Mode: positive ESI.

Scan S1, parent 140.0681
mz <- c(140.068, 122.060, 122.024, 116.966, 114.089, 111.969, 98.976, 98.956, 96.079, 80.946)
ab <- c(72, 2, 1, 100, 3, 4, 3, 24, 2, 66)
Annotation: Likely inorganic or metal-containing ion. Retention 0.4 min.

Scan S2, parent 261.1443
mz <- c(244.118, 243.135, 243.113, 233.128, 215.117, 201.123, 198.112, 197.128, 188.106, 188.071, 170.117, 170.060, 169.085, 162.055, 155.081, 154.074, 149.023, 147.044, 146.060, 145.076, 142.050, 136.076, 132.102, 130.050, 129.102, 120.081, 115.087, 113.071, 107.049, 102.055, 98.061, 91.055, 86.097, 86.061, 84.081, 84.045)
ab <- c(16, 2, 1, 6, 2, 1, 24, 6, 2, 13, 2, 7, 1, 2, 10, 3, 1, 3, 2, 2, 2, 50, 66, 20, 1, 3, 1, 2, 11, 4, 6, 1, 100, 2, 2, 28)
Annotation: Tentatively gamma-Glutamylleucine, CC(C)CC(NC(=O)CCC(N)C(=O)O)C(=O)O or a related isomer (C11H20N2O5, [M+H]+). Class: Carboxylic acids and derivatives. Retention 0.5 min.
Fragment ions: 84.045 = C4H6NO+ | 86.097 = C5H12N+ | 98.061 = C5H8NO+ | 102.055 = C4H8NO2+ | 107.049 = C7H7O+ | 130.050 = C5H8NO3+ | 132.102 = C6H14NO2+ | 136.076 = C8H10NO+ | 155.081 = C7H11N2O2+ | 197.128 = C10H17N2O2+ loss of CH2O2 + H2O | 198.112 = C10H16NO3+ loss of CH5NO2 | 244.118 = C11H18NO5+ loss of NH3
Possible structures for C11H20N2O5 [M+H]+ (probability): gamma-Glutamylleucine, CC(C)CC(NC(=O)CCC(N)C(=O)O)C(=O)O: 54% | gamma-Glu-Ile, CCC(C)C(NC(=O)CCC(N)C(=O)O)C(=O)O: 15% | 2-[[(4S)-4-amino-4-carboxybutanoyl]amino]hexanoic acid, CCCCC(NC(=O)CCC(N)C(=O)O)C(=O)O: 8% | not listed: 23%

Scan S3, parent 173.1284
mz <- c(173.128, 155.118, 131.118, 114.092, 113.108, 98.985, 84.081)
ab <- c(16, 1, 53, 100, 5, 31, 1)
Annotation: Likely N-(4-acetamidobutyl)acetamide, CC(=O)NCCCCNC(C)=O (C8H16N2O2, [M+H]+). Class: Carboxylic acids and derivatives. Retention 0.4 min.
Fragment ions: 113.108 = C6H13N2+ loss of C2H4O2 | 114.092 = C6H12NO+ from *CCCCNC(C)=O | 131.118 = C6H15N2O+ loss of C2H2O | 173.128 = C8H17N2O2+ precursor
Possible structures for C8H16N2O2 [M+H]+ (probability): N-(4-acetamidobutyl)acetamide, CC(=O)NCCCCNC(C)=O: 76% | not listed: 24%

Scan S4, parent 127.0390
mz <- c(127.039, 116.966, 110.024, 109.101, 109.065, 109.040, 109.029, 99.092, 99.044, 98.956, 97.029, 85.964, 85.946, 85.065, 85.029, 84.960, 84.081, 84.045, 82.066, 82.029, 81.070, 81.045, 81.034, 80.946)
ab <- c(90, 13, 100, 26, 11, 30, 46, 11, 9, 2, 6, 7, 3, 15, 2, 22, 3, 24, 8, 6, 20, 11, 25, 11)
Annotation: Ion formula probably C6H7O3+. Retention 0.4 min.

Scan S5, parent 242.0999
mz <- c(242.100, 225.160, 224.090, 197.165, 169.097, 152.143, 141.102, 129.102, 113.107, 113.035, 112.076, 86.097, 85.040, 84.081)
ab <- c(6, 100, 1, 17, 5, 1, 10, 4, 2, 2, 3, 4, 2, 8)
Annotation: Ion formula C9H17NNaO5+; adduct and structure open. Much of the strong signal is not assigned to this ion. Retention 0.5 min.

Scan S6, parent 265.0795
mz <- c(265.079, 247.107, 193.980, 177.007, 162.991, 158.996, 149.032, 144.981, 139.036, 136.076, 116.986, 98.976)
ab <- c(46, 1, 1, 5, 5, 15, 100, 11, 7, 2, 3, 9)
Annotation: Likely Thymidine, Cc1cn(C2CC(O)C(CO)O2)c(=O)[nH]c1=O (C10H14N2O5, [M+Na]+). Class: Pyrimidine nucleosides. Retention 0.4 min.
Fragment ions: 139.036 = C5H8NaO3+ | 149.032 = C5H6N2NaO2+ | 265.079 = C10H14N2NaO5+ precursor
Possible structures for C10H14N2O5 [M+Na]+ (probability): Thymidine, Cc1cn(C2CC(O)C(CO)O2)c(=O)[nH]c1=O: 72% | not listed: 28%

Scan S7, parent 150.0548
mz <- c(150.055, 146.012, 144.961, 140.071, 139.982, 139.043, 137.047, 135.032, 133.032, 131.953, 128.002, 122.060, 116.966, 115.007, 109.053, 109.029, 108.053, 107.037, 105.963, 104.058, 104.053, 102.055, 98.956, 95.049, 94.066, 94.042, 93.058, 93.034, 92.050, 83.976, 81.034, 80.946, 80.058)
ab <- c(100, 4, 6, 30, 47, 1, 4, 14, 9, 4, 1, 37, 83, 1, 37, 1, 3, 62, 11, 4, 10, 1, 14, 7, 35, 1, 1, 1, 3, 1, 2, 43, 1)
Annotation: Ion formula probably C8H8NO2+. May be an in-source fragment. Retention 0.5 min.

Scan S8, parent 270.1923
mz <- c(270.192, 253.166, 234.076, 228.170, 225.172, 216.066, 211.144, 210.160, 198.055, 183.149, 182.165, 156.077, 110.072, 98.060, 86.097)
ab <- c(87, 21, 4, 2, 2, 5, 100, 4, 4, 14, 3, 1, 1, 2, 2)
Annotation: Tentatively cyclo(L-Leu-Arg), CC(C)CC1NC(=O)C(CCCNC(=N)N)NC1=O or a related isomer (C12H23N5O2, [M+H]+). Class: Carboxylic acids and derivatives. Retention 0.5 min.
Fragment ions: 183.149 = C10H19N2O+ loss of C2H5N3O | 211.144 = C11H19N2O2+ loss of CH5N3 | 253.166 = C12H21N4O2+ loss of NH3 | 270.192 = C12H24N5O2+ precursor
Possible structures for C12H23N5O2 [M+H]+ (probability): cyclo(L-Leu-Arg), CC(C)CC1NC(=O)C(CCCNC(=N)N)NC1=O: 36% | CCC(C)C1NC(=O)C(CCCNC(=N)N)NC1=O (in silico): 8% | not listed: 56%

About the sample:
Sample origin: Streptomyces albus
Acquired on: Q Exactive
Preparation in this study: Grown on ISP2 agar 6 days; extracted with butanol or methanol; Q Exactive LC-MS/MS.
Medium: ISP2 agar
Time: 6 days
Strain: J1074
Dataset: Streptomyces albus J1074
Repository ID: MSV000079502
